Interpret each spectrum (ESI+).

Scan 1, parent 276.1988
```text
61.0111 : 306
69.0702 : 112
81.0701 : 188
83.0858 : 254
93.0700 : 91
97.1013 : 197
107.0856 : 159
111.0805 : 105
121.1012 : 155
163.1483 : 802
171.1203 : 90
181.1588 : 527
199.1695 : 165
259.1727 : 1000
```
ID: Formula candidates: C14H30NO2S+ (score 0.85, explains 97%). Top candidate: [M+H]+ of C14H29NO2S. Precursor loses NH3 to 259.1727. Fragments with one fitting formula: 97.1013 C7H13+, 83.0858 C6H11+, 69.0702 C5H9+. Retention 4.8 min.

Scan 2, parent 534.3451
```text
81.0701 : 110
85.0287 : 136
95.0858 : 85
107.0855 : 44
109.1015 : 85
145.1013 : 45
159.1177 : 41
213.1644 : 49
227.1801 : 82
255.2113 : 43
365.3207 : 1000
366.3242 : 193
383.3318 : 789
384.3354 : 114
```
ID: Fragments with one fitting formula: 109.1015 C8H13+, 85.0287 C4H5O2+, 81.0701 C6H9+. Retention 4.9 min.

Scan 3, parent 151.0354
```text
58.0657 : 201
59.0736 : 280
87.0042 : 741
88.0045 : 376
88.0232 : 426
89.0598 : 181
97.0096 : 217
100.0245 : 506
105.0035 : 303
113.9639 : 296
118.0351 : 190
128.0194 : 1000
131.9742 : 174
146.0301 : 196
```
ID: Reads as magnesium adduct ion (MgC5H7N2O2+). (p = 0.64). Retention 4.9 min.

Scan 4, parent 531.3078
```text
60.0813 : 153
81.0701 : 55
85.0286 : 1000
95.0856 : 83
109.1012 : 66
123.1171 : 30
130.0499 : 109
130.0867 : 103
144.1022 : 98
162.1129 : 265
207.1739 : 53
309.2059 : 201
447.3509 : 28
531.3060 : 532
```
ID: Formula candidates: C29H43N2O7+ (score 0.24, explains 95%). Fragments with one fitting formula: 162.1129 C7H16NO3+, 85.0286 C4H5O2+, 60.0813 C3H10N+. Possible markers: 85.0286 (the acylcarnitine marker). Retention 4.9 min.

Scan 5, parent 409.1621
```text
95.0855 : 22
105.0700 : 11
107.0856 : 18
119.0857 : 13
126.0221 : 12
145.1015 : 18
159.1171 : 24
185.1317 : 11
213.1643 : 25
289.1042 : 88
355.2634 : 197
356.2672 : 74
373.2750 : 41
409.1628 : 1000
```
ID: Peaks explained: 289.1042 C14H18NaO5+, 213.1643 C16H21+. Best ion formula, uncertain: C22H26NaO6+. Retention 5.0 min.

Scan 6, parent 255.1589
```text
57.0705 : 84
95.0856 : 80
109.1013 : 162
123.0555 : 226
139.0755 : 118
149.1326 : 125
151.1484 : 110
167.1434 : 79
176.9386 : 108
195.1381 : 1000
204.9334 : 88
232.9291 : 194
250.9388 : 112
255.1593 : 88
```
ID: Likely formula C14H22O4 ([M+H]+, ion C14H23O4+). (p = 0.89). Retention 4.8 min.

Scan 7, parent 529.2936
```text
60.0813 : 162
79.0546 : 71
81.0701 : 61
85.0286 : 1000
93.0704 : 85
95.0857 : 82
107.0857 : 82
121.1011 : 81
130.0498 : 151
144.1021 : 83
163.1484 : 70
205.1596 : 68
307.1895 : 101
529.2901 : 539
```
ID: Formula candidates: C26H45N2O7S+ (score 0.50, explains 100%). Fragments with one fitting formula: 130.0498 C5H8NO3+, 85.0286 C4H5O2+, 60.0813 C3H10N+. Possible markers: 85.0286 (the acylcarnitine marker). Retention 4.7 min.

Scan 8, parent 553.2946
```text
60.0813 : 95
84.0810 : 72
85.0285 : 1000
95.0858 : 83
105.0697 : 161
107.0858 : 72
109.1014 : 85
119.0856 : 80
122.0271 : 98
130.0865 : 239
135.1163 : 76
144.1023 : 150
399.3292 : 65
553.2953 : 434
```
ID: Formula candidates: C28H45N2O7S+ (score 0.50, explains 96%). Under C28H45N2O7S+: assigned ions: 144.1023 C7H14NO2+, 130.0865 C6H12NO2+, 122.0271 C3H8NO2S+, 105.0697 C8H9+, 85.0285 C4H5O2+, 60.0813 C3H10N+. Retention 4.7 min.

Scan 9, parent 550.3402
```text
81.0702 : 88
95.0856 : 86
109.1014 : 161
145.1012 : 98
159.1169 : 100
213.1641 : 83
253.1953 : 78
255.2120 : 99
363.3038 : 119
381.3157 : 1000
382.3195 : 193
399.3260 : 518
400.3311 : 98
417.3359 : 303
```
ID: Fragments: 255.2120 C19H27+, 159.1169 C12H15+, 109.1014 C8H13+. Likely formula C27H48O8S ([M+NH4]+, ion C27H52NO8S+). Retention 4.7 min.

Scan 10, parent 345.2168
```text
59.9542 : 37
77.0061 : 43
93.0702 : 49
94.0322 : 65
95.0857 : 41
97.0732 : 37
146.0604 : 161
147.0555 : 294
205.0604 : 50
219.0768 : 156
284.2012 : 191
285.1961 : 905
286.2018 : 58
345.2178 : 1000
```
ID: Likely formula C20H28N2O3 ([M+H]+, ion C20H29N2O3+). A better scan would help confirm this. (p = 0.79). Retention 5.1 min.

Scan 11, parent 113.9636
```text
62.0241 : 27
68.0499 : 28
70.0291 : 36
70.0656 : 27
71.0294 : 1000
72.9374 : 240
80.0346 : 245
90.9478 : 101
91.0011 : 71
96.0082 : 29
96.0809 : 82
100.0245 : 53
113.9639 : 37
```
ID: Reads as iron adduct ion (FeC2H4NO+). A better scan would help confirm this. (p = 0.95). Retention 4.7 min.

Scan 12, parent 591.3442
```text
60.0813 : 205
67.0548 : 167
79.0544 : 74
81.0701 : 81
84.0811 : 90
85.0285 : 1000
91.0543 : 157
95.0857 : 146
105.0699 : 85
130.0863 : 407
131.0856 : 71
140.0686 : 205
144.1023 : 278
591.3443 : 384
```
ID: Fragments with one fitting formula: 144.1023 C7H14NO2+, 130.0863 C6H12NO2+, 85.0285 C4H5O2+. Possible markers: 85.0285 (the acylcarnitine marker). Retention 5.1 min.

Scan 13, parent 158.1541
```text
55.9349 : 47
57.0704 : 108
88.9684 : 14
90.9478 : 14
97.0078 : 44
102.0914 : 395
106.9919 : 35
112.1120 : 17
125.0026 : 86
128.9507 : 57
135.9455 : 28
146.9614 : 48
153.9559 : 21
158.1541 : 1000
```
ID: Likely formula C9H19NO ([M+H]+, ion C9H20NO+). (p = 0.89). Retention 5.0 min.
Chance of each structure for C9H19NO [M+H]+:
- 3-methyl-N-(2-methylpropyl)butanamide, CC(C)CNC(=O)CC(C)C (6%)
- N-(2-methylpropyl)pentanamide, CCCCC(=O)NCC(C)C (6%)
- N,N-dibutylformamide, CCCCN(C=O)CCCC (5%)
- something else (83%)

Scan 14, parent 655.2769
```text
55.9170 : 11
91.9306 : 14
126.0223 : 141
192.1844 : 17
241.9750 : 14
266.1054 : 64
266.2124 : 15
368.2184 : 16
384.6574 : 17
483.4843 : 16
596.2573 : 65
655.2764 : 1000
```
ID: Best ion formula, uncertain: C36H39N4O8+. A better scan would help confirm this. (p = 0.77). Retention 4.9 min.

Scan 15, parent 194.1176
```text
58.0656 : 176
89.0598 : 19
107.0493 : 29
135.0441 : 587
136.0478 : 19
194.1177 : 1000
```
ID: Fragment formulas: 135.0441 C8H7O2+, 58.0656 C3H8N+. Tentatively (4-carboxyphenyl)methyl-trimethylazanium, C[N+](C)(C)Cc1ccc(C(=O)O)cc1 (C11H16NO2, [M]+). (p = 0.58). Retention 4.7 min.
Chance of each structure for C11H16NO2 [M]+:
- (4-carboxyphenyl)methyl-trimethylazanium, C[N+](C)(C)Cc1ccc(C(=O)O)cc1 (58%)
- (3-carboxyphenyl)methyl-trimethylazanium, C[N+](C)(C)Cc1cccc(C(=O)O)c1 (6%)
- something else (36%)

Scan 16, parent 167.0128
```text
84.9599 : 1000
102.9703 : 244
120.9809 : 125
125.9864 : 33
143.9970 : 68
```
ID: Likely inorganic or metal-containing ion. (p = 0.80). Retention 4.9 min.

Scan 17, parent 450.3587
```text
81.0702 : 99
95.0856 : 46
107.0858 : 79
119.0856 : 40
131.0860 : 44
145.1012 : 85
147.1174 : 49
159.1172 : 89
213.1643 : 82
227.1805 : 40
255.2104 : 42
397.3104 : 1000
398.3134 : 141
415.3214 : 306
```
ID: Likely formula C27H44O4 ([M+NH4]+, ion C27H48NO4+). Likely class: Steroids and steroid derivatives. (p = 0.88). Retention 5.0 min.
Chance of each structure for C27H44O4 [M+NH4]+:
- 3beta,7alpha-Dihydroxy-5-cholestenoate, CC(CCCC(C)C1CCC2C3C(O)C=C4CC(O)CCC4(C)C3CCC12C)C(=O)O (17%)
- CC(CCCC(C)C1CCC2C3=CCC4CC(O)CCC4(C)C3CC(O)C21C)C(=O)O (in silico) (3%)
- something else (80%)

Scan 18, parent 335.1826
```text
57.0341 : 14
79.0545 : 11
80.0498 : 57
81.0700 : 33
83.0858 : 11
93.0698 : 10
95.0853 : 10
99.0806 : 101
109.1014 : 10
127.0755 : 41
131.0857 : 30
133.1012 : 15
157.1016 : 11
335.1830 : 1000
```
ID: Likely formula C17H28O5 ([M+Na]+, ion C17H28NaO5+). This ion alone may not settle the call. (p = 0.88). Retention 5.0 min.

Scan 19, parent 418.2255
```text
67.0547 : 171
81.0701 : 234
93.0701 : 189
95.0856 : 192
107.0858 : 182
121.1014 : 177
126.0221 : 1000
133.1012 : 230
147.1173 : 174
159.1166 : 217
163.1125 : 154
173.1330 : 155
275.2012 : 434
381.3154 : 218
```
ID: Best ion formula, uncertain: C20H36NO6S+. (p = 0.69). Retention 4.8 min.

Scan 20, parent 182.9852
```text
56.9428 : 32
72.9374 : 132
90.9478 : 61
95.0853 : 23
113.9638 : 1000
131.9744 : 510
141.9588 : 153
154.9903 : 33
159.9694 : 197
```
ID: Likely inorganic or metal-containing ion. (p = 0.80). Retention 4.9 min.

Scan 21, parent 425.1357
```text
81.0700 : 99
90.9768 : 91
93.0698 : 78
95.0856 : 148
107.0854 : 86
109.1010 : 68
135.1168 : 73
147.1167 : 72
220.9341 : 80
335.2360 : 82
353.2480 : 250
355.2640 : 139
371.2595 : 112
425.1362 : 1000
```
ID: Likely formula C22H26O6 ([M+K]+, ion C22H26KO6+). This ion alone may not settle the call. (p = 0.86). Retention 5.0 min.

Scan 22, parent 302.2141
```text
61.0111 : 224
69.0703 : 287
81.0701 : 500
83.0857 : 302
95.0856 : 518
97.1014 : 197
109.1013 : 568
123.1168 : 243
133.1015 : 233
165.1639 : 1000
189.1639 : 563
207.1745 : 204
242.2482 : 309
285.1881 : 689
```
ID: Best ion formula, uncertain: C16H32NO2S+. (p = 0.81). Retention 5.0 min.

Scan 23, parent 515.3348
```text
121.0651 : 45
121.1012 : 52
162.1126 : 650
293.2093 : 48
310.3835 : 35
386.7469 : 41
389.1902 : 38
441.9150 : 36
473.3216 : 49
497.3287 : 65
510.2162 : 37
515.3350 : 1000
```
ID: Best ion formula, uncertain: C26H47N2O8+. A better scan would help confirm this. (p = 0.68). Retention 4.8 min.

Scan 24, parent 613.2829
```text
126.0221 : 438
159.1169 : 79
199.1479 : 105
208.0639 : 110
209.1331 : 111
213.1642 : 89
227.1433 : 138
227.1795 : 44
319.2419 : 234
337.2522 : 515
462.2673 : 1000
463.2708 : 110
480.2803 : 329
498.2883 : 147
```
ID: Fragments: 227.1433 C16H19O+, 126.0221 C2H8NO3S+. Tentatively 3-Sulfocholyltaurine, CC(CCC(=O)NCCS(=O)(=O)O)C1CCC2C3C(O)CC4CC(OS(=O)(=O)O)CCC4(C)C3CC(O)C12C or a related isomer (C26H45NO10S2, [M+NH4]+). Likely class: Steroids and steroid derivatives. (p = 0.52). Retention 4.8 min.
Chance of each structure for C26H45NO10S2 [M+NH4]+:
- 3-Sulfocholyltaurine, CC(CCC(=O)NCCS(=O)(=O)O)C1CCC2C3C(O)CC4CC(OS(=O)(=O)O)CCC4(C)C3CC(O)C12C (28%)
- CC(CCC(=O)NCCS(=O)(=O)O)C1CCC2C3C(OS(=O)(=O)O)CC4CC(O)CCC4(C)C3CC(O)C12C (14%)
- CC(CCC(=O)NCCS(=O)(=O)O)C1CCC2C3C(O)CC4CC(O)CCC4(C)C3CC(OS(=O)(=O)O)C12C (in silico) (3%)
- something else (55%)

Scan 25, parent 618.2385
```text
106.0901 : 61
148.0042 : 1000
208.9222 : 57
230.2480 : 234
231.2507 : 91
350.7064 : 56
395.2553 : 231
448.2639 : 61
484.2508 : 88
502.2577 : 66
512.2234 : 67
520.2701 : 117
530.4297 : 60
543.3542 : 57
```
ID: Tentatively 3-Sulfocholyltaurine, CC(CCC(=O)NCCS(=O)(=O)O)C1CCC2C3C(O)CC4CC(OS(=O)(=O)O)CCC4(C)C3CC(O)C12C or a related isomer (C26H45NO10S2, [M+Na]+). Likely class: Steroids and steroid derivatives. (p = 0.51). Retention 5.0 min.
Chance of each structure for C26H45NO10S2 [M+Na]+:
- 3-Sulfocholyltaurine, CC(CCC(=O)NCCS(=O)(=O)O)C1CCC2C3C(O)CC4CC(OS(=O)(=O)O)CCC4(C)C3CC(O)C12C (13%)
- CC(CCC(=O)NCCS(=O)(=O)O)C1CCC2C3C(OS(=O)(=O)O)CC4CC(O)CCC4(C)C3CC(O)C12C (9%)
- CC(CCC(=O)NCCS(=O)(=O)O)C1CCC2C3C(OS(=O)(=O)O)C(O)C4CC(O)CCC4(C)C3CCC12C (7%)
- something else (71%)

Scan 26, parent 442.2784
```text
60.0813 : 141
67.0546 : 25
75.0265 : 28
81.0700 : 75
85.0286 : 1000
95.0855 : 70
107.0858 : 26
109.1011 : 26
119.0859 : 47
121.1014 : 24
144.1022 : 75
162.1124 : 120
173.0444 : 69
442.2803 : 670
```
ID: Formula candidates: C23H40NO7+ (score 0.29, explains 94%). Fragments with one fitting formula: 85.0286 C4H5O2+, 81.0700 C6H9+, 60.0813 C3H10N+. Possible markers: 85.0286 (the acylcarnitine marker). Retention 4.8 min.

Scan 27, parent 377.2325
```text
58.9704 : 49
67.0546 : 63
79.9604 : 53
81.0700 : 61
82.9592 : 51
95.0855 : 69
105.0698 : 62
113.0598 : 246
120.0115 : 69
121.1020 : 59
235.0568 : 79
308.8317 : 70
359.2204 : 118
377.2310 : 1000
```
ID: Best ion formula, uncertain: C22H33O5+. (p = 0.84). Retention 4.9 min.
Chance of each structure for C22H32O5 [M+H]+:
- CCOC1C=C(CCC2(C)C(C)CCC3(C)C(C(=O)O)=CCCC32)C(=O)O1 (12%)
- CC12CCC(=O)C(O)=C1CCC1C2CCC2(C)C1CCC2(O)CCC(=O)O (4%)
- something else (84%)

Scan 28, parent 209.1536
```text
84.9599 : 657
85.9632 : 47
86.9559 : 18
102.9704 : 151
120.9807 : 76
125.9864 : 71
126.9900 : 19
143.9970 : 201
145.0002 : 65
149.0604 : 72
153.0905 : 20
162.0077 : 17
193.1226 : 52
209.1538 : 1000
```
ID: Ion formula C13H21O2+; adduct and structure open. This ion alone may not settle the call. Some main peaks are unassigned, so the spectrum may be mixed. Retention 5.1 min.

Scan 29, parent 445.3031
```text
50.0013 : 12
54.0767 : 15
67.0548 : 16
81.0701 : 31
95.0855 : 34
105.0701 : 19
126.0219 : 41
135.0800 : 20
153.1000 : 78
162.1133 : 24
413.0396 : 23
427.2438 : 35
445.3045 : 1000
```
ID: Fragments with one fitting formula: 162.1133 C7H16NO3+, 95.0855 C7H11+, 81.0701 C6H9+. Retention 4.8 min.
